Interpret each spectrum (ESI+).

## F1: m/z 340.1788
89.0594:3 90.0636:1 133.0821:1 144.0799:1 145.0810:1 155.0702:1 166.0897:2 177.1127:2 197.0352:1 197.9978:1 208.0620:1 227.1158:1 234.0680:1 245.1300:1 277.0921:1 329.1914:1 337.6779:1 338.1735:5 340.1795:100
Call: Small ions: 144.0799 C10H10N+, 89.0594 C4H9O2+. Often a marker: 89.0594 (polyethylene glycol unit); isomers are possible. Elutes at 183 s.

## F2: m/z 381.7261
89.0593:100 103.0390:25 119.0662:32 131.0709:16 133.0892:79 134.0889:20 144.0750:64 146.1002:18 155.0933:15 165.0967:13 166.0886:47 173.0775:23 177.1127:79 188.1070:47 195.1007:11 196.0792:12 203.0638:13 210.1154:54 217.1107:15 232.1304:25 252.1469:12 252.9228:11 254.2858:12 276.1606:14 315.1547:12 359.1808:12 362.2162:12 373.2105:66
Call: Small ions: 131.0709 C6H11O3+, 103.0390 C4H7O3+, 89.0593 C4H9O2+. Often a marker: 89.0593 (polyethylene glycol unit); isomers are possible. Elutes at 191 s.

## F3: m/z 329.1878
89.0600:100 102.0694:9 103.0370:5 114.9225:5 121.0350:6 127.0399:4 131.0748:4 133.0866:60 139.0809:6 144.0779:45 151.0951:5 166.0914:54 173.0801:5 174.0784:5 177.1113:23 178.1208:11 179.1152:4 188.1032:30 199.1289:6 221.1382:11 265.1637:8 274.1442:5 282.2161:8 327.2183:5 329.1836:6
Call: Best ion formula, uncertain: C19H25N2O3+. This scan alone may not settle the call. Elutes at 183 s.
Peak assignments: m/z 274.1442 C16H20NO3+ loss of C3H5N; m/z 329.1836 C19H25N2O3+ precursor

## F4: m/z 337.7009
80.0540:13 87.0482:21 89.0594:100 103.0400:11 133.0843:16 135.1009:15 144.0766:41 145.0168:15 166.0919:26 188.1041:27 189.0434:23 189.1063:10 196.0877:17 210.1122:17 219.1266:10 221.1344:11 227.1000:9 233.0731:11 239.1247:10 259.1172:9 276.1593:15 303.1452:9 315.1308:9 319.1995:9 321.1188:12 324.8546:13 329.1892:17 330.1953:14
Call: Small ions: 135.1009 C6H15O3+, 89.0594 C4H9O2+. Often a marker: 89.0594 (polyethylene glycol unit); isomers are possible. Elutes at 184 s.

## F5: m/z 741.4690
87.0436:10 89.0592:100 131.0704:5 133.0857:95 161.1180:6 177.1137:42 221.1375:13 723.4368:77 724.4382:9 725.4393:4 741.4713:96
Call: Small ions: 89.0592 C4H9O2+, 87.0436 C4H7O2+. Often a marker: 89.0592 (polyethylene glycol unit); isomers are possible. Elutes at 190 s.

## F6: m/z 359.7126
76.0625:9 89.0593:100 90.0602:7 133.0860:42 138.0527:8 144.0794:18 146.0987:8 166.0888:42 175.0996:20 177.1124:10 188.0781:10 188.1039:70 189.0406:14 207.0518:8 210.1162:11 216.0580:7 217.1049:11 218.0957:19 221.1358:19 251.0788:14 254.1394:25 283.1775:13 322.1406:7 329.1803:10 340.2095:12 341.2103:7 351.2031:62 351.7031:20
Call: Small ions: 89.0593 C4H9O2+. Often a marker: 89.0593 (polyethylene glycol unit); isomers are possible. Elutes at 188 s.

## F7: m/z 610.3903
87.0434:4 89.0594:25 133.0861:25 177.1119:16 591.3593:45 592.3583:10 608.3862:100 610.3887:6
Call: Small ions: 89.0594 C4H9O2+. Often a marker: 89.0594 (polyethylene glycol unit); isomers are possible. Elutes at 180 s.

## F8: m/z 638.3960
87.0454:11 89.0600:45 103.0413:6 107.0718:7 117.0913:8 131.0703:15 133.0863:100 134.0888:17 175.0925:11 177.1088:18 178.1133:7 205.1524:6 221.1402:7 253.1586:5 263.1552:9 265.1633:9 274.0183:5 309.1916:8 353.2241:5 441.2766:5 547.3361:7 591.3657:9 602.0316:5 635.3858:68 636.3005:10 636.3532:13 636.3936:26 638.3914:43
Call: Likely formula C27H56O15 ([M+NH4]+, ion C27H60NO15+). Elutes at 181 s.

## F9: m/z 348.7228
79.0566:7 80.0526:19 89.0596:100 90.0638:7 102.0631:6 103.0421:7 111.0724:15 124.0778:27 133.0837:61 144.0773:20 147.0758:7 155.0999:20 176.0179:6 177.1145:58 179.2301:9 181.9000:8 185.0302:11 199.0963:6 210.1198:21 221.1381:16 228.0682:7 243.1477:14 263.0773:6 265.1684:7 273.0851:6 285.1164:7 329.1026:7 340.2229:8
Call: Small ions: 147.0758 C5H11N2O3+, 89.0596 C4H9O2+. Often a marker: 89.0596 (polyethylene glycol unit); isomers are possible. Elutes at 188 s.

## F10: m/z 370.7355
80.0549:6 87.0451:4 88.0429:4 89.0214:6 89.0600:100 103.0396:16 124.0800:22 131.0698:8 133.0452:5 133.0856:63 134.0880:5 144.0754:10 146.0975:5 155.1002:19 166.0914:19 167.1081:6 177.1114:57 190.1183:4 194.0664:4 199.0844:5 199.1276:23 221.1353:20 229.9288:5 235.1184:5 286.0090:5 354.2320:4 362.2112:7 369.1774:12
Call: Small ions: 144.0754 C5H10N3O2+, 103.0396 C4H7O3+, 89.0600 C4H9O2+. Often a marker: 89.0600 (polyethylene glycol unit); isomers are possible. Elutes at 191 s.

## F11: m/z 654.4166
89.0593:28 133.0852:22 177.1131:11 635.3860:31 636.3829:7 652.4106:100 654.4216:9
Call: [M+NH4]+ of C28H58O15; best candidate, uncertain: HO-PEG14-OH, OCCOCCOCCOCCOCCOCCOCCOCCOCCOCCOCCOCCOCCOCCO. What was isolated is the M+2 isotope of that ion. Elutes at 185 s.

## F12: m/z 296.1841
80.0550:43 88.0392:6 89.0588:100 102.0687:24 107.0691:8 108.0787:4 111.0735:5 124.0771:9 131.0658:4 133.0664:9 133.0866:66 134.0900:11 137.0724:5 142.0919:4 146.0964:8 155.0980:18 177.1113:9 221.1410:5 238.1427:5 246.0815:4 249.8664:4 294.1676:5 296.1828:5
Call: Best ion formula, uncertain: C16H26NO4+. This scan alone may not settle the call. Elutes at 179 s.
Peak assignments: m/z 88.0392 C3H6NO2+; m/z 107.0691 C4H11O3+; m/z 146.0964 C10H12N+; m/z 238.1427 C13H20NO3+ loss of C3H6O; m/z 296.1828 C16H26NO4+ precursor

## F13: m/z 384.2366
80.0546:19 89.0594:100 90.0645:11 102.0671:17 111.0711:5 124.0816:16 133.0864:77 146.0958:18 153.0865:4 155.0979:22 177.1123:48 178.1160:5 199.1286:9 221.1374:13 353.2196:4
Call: Best ion formula, uncertain: C20H34NO6+. This scan alone may not settle the call. Elutes at 192 s.
Peak assignments: m/z 89.0594 C4H9O2+; m/z 146.0958 C10H12N+; m/z 177.1123 C8H17O4+; m/z 221.1374 C10H21O5+

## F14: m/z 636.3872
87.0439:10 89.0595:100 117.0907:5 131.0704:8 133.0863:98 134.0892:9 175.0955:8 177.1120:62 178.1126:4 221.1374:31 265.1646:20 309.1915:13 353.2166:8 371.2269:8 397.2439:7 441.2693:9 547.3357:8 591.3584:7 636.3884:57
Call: Small ions: 131.0704 C6H11O3+, 89.0595 C4H9O2+, 87.0439 C4H7O2+. Often a marker: 89.0595 (polyethylene glycol unit); isomers are possible. Elutes at 182 s.

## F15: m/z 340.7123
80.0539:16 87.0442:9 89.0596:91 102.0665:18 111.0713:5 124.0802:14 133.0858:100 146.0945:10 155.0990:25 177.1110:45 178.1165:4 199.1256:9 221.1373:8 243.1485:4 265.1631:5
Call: Small ions: 89.0596 C4H9O2+, 87.0442 C4H7O2+. Often a marker: 89.0596 (polyethylene glycol unit); isomers are possible. Elutes at 186 s.

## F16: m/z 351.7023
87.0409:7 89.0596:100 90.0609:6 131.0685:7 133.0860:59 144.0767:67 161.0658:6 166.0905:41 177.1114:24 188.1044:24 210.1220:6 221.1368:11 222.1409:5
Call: Small ions: 89.0596 C4H9O2+. Often a marker: 89.0596 (polyethylene glycol unit); isomers are possible. Elutes at 186 s.

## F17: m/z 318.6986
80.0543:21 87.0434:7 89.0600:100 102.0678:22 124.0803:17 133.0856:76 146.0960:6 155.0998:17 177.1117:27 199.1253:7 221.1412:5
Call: Small ions: 89.0600 C4H9O2+, 87.0434 C4H7O2+. Often a marker: 89.0600 (polyethylene glycol unit); isomers are possible. Elutes at 183 s.

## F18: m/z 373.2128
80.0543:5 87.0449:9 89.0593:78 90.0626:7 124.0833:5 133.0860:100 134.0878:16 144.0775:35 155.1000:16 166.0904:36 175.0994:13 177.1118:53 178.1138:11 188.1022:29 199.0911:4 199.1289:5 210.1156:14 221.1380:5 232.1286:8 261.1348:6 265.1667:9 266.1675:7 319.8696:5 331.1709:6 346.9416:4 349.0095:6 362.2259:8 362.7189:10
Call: Reads as magnesium adduct ion (MgC11H33N4O8+). Elutes at 191 s.

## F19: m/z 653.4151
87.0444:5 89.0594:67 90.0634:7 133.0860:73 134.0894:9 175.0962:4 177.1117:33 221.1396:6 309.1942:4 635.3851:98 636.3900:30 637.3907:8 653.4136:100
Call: Small ions: 89.0594 C4H9O2+. Often a marker: 89.0594 (polyethylene glycol unit); isomers are possible. Elutes at 182 s.

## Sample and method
Species: Homo sapiens
Mass spectrometer: maXis
Study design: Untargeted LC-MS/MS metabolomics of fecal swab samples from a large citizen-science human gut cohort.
Run details: clinical group: unhealthy (not otherwise specified); material: feces; extract: 90% ethanol, resuspended in 50% methanol
Title: AmericanGut3K dataset
